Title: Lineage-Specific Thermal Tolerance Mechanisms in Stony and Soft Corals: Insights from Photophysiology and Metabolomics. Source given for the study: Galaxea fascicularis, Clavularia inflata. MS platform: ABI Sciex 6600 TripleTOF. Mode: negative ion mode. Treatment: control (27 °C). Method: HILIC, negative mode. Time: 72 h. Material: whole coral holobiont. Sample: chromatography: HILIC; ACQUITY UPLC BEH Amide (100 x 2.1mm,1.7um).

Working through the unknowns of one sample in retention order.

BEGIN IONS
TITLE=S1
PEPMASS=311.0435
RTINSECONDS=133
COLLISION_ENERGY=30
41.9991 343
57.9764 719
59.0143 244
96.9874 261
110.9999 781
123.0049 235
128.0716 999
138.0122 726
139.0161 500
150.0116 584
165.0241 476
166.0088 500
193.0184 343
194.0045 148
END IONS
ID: Low-mass fragments fit 59.0143 C2H3O2-. Candidate ion formulas, none certain: C11H11N4O5S-, score 0.25. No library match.

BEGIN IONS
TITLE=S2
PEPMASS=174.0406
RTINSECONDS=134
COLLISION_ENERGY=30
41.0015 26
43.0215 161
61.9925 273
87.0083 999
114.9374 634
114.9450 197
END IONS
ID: C6H8NO5-; most likely C6H9NO5 as [M-H]-. No structure assigned. Much of the strong signal is not assigned to this ion.

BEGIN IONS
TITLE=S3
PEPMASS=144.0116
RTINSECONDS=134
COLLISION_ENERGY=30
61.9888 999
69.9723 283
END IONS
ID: Ion formula probably C5H6NO2S-. This ion alone may not settle the call. Much of the strong signal is not assigned to this ion.

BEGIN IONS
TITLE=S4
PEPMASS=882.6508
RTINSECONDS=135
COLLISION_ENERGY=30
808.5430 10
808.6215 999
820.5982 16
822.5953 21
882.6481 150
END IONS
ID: C50H93NO9P-; most likely C48H90NO7P as [M+CH3COO]-. No structure assigned. Class: Glycerophospholipids. A better scan would help confirm this. Confidence 0.77.

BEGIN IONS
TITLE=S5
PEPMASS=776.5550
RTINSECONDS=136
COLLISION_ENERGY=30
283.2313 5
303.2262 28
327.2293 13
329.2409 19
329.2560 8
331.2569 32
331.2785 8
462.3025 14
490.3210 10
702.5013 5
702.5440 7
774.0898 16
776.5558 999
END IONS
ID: C45H79NO7P-; most likely C45H80NO7P as [M-H]-. No structure assigned. Class: Glycerophospholipids. Confidence 0.89.
Annotated peaks: m/z 776.5558 C45H79NO7P- precursor; m/z 462.3025 C23H45NO6P-

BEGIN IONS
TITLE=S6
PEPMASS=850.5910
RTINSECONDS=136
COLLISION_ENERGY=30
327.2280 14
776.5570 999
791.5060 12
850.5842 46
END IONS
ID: Ion formula probably C48H85NO9P-. Class: Glycerophospholipids. Confidence 0.86.
Annotated peaks: m/z 776.5570 C45H79NO7P- (loss of C3H6O2)

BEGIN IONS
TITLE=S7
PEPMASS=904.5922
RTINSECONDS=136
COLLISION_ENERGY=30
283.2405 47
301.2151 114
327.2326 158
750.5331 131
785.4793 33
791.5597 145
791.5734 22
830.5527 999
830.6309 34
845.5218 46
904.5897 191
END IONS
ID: Ion formula probably C48H88ClNO10P-. This ion alone may not settle the call.

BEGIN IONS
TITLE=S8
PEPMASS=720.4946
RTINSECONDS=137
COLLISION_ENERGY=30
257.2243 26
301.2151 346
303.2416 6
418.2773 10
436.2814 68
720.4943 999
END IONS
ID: Tentatively the lipid PE O-36:6 (C41H72NO7P, [M-H]-). Confidence 0.51.
Annotated peaks: m/z 720.4943 C41H71NO7P- precursor; m/z 436.2814 C21H43NO6P-; m/z 301.2151 C20H29O2-; m/z 257.2243 C19H29-
